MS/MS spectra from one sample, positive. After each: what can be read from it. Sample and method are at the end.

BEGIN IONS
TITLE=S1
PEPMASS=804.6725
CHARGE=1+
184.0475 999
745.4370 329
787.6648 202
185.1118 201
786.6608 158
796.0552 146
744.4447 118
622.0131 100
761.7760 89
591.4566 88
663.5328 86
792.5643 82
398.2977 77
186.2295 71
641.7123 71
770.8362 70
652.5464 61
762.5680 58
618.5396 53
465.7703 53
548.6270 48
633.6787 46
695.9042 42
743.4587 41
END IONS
Ion formula probably C49H90NO7+. Elutes at 88.7 min.

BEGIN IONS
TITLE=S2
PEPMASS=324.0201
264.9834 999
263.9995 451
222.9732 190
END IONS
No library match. Candidate ion formulas, none certain: C9H10NO12+, score 0.77; C10H14NO7S2+, score 0.09. The first would be C9H9NO12 as [M+H]+. Assuming C9H10NO12+: assigned ions: 264.9834 C7H5O11+, 263.9995 C7H6NO10+, 222.9732 C5H3O10+. Neutral losses: C2H4O2 to 263.9995. Elutes at 86.9 min.

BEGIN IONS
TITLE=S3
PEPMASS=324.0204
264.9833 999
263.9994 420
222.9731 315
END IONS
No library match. Candidate ion formulas, none certain: C9H10NO12+, score 0.62; C10H14NO7S2+, score 0.28. The first would be C9H9NO12 as [M+H]+. Assuming C9H10NO12+: fragments: 264.9833 C7H5O11+, 263.9994 C7H6NO10+, 222.9731 C5H3O10+. Neutral losses: C2H4O2 to 263.9994. Elutes at 87.9 min.

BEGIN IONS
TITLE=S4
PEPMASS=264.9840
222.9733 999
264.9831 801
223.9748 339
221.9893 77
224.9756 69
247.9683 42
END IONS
Likely inorganic or metal-containing ion. Estimated probability 0.80. Elutes at 87.2 min.

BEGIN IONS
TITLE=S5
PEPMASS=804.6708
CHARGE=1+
184.0441 999 C4H10NO7+
663.6102 163 C46H79O2+ (loss of C3H11NO5)
787.7771 150
786.7324 135
591.3904 87
185.0847 78
186.0656 72
769.5067 66
745.3445 65
788.7191 48
774.6248 47 C47H84NO7+ (loss of C2H6)
744.6135 45 C46H82NO6+ (loss of C3H8O)
772.7758 41
END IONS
Ion formula probably C49H90NO7+. This scan alone may not settle the call. Estimated probability 0.78. Elutes at 87.0 min.

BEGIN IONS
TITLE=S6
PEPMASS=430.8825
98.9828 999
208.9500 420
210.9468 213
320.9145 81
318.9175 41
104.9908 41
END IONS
Likely inorganic or metal-containing ion. Estimated probability 0.80. Elutes at 88.3 min.

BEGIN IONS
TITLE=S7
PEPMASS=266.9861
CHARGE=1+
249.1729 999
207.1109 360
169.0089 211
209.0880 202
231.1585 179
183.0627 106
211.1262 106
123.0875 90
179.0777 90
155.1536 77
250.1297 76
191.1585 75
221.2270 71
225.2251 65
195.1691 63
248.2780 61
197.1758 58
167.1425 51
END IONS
Likely inorganic or metal-containing ion. This scan alone may not settle the call. Estimated probability 0.78. Elutes at 88.0 min.

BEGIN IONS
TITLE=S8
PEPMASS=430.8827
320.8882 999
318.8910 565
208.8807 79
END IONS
Likely inorganic or metal-containing ion. Estimated probability 0.80. Elutes at 87.3 min.

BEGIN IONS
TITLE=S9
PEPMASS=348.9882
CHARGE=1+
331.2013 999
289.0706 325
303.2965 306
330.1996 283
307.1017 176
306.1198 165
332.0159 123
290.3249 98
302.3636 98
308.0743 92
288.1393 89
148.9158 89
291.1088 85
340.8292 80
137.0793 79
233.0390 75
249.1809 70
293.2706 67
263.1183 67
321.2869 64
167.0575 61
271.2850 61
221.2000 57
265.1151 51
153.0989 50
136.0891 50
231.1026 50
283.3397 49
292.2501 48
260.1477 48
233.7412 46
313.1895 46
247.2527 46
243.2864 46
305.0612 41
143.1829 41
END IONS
Likely inorganic or metal-containing ion. This scan alone may not settle the call. Estimated probability 0.78. Elutes at 88.6 min.

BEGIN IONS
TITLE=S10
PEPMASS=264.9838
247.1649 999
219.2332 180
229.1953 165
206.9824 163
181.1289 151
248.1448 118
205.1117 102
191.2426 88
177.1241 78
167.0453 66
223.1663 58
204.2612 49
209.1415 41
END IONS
Likely inorganic or metal-containing ion. This scan alone may not settle the call. Estimated probability 0.78. Elutes at 88.3 min.

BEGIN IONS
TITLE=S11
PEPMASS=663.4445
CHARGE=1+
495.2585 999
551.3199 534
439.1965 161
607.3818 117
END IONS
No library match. Candidate ion formulas, none certain: C38H63O9+, score 0.22. Neutral losses: C4H8 to 607.3818. Elutes at 88.7 min.

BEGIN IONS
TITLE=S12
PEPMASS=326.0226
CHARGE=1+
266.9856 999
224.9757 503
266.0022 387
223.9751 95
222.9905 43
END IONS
Likely inorganic or metal-containing ion. Estimated probability 0.80. Elutes at 87.4 min.

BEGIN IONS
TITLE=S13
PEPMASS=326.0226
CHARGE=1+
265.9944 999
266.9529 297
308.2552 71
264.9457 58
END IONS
Likely inorganic or metal-containing ion. This scan alone may not settle the call. Estimated probability 0.78. Elutes at 88.5 min.

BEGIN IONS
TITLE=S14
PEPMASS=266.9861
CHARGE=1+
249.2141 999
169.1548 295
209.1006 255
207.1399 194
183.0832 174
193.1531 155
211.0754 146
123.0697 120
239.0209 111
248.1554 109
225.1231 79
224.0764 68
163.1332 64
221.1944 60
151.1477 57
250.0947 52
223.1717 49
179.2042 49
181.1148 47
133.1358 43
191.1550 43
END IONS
Likely inorganic or metal-containing ion. This scan alone may not settle the call. Estimated probability 0.78. Elutes at 87.0 min.

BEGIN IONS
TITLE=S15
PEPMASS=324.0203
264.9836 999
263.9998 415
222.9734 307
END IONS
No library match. Candidate ion formulas, none certain: C10H14NO7S2+, score 0.18. Neutral losses: C2H4O2 to 263.9998. Elutes at 89.0 min.

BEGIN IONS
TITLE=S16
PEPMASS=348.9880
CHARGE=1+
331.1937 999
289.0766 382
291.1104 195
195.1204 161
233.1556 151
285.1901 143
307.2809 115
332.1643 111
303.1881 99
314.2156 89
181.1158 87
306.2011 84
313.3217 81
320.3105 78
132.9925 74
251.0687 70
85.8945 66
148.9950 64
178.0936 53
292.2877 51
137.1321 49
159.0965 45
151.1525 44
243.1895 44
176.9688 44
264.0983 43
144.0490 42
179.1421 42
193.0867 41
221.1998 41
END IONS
Likely inorganic or metal-containing ion. This scan alone may not settle the call. Estimated probability 0.76. Elutes at 87.6 min.

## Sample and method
Sample origin: Homo sapiens
Mass spectrometer: LTQ Orbitrap Velos
Preparation in this study: MPLEx chloroform/methanol extraction of cell monolayers; lipid (organic) phase analysed by LC-MS/MS on an LTQ Orbitrap Velos, positive mode, C18 (HSST3) column.
Study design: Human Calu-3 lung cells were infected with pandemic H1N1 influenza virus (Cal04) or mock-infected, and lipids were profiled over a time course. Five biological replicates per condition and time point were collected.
Time: 36 h
Treatment: pandemic H1N1 influenza virus (Cal04)
Extract: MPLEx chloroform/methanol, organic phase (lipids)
Material: cultured lung cells, lipid extract
Method: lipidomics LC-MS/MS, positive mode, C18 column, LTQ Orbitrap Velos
Strain: Calu-3
Project: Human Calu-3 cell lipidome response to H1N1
